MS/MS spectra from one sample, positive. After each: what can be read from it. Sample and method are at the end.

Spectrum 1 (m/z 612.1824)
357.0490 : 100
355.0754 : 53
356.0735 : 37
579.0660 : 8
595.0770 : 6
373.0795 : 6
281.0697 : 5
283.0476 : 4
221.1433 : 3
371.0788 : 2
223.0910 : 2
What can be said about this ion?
Reads as siloxane background ion. A better scan would help confirm this. (p = 0.93). Retention 1235 s.

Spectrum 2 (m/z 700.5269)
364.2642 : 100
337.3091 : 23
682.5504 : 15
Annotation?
Tentative composition C39H75NO7P+. Likely class: Glycerophospholipids. (p = 0.82). Retention 1239 s.
Fragment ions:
- 364.2642: C25H34NO+
- 337.3091: C22H41O2+

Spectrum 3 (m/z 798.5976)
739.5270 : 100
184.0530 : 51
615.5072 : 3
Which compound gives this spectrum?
Tentative composition C45H85NO8P+. A better scan would help confirm this. (p = 0.61). Retention 1239 s.
Fragment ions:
- 739.5270: C42H76O8P+

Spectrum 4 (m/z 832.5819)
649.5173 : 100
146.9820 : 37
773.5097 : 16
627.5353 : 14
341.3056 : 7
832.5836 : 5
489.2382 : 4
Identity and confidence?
Tentatively the lipid PC 38:4 (C46H84NO8P, [M+Na]+). (p = 0.50). Retention 1249 s.
Fragment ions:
- 832.5836: precursor
- 773.5097: C43H75NaO8P+
- 489.2382: C25H39NaO6P+
- 341.3056: C21H41O3+
- 146.9820: C2H5NaO4P+

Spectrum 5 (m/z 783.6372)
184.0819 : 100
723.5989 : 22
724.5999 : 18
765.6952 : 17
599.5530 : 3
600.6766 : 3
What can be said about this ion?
Tentative composition C45H88N2O6P+. Retention 1256 s.

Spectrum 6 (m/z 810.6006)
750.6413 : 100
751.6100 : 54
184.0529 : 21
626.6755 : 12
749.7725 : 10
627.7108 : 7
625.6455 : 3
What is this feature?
Tentative composition C46H85NO8P+. A better scan would help confirm this. Some main peaks are unassigned, so the spectrum may be mixed. Retention 1263 s.

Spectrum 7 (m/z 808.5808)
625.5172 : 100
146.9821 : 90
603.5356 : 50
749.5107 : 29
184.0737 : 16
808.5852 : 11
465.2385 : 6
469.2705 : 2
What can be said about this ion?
Likely formula C44H84NO8P ([M+Na]+, ion C44H84NNaO8P+). Likely class: Glycerophospholipids. (p = 0.70). Retention 1270 s.
Fragment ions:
- 808.5852: precursor
- 749.5107: C41H75NaO8P+
- 465.2385: C23H39NaO6P+
- 146.9821: C2H5NaO4P+

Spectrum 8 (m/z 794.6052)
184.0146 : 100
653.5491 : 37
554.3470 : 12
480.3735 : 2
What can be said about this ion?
Tentative composition C46H85NO7P+. A better scan would help confirm this. Retention 1272 s.

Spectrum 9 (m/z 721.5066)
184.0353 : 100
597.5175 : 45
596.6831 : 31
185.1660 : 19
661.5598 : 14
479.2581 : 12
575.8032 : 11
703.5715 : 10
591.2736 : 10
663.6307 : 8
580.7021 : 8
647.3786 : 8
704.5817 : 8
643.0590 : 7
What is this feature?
Tentative composition C38H73O12+. A better scan would help confirm this. Retention 1274 s.

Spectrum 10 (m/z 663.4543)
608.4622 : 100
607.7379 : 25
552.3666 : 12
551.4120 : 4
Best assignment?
The ion is C42H64O4P+. A better scan would help confirm this. Some main peaks are unassigned, so the spectrum may be mixed. Retention 1275 s.

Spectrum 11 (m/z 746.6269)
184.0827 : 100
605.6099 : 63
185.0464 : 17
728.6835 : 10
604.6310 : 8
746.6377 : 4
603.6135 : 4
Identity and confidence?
Tentative composition C42H86N2O6P+. The selected precursor is its M+1 isotope peak. Retention 1284 s.

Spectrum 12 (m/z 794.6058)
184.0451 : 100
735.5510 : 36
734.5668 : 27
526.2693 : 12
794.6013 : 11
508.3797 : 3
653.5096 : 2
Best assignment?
Tentative composition C46H85NO7P+. Retention 1303 s.

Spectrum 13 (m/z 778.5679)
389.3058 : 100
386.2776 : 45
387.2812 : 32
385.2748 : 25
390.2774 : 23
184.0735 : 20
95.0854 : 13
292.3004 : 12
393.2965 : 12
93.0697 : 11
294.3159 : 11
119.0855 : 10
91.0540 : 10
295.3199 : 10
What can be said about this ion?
Tentative composition C45H79NO7P+. The selected precursor is its M+2 isotope peak. (p = 0.53). Retention 1304 s.

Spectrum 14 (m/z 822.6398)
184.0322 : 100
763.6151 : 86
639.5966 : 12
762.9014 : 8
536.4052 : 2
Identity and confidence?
Tentative composition C48H89NO7P+. A better scan would help confirm this. Retention 1308 s.

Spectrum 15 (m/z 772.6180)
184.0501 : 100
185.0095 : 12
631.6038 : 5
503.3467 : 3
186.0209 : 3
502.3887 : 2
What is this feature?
Tentative composition C44H87NO7P+. A better scan would help confirm this. (p = 0.71). Retention 1310 s.
Fragment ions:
- 631.6038: C42H79O3+

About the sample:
Organism: Homo sapiens
Instrument: LTQ Velos ETD
Study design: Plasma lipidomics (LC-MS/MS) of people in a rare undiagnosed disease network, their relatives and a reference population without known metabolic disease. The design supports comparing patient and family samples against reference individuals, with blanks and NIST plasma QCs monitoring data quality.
Material: blood plasma
Clinical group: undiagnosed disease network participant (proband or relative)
Method: LC-MS/MS lipidomics positive mode
Title: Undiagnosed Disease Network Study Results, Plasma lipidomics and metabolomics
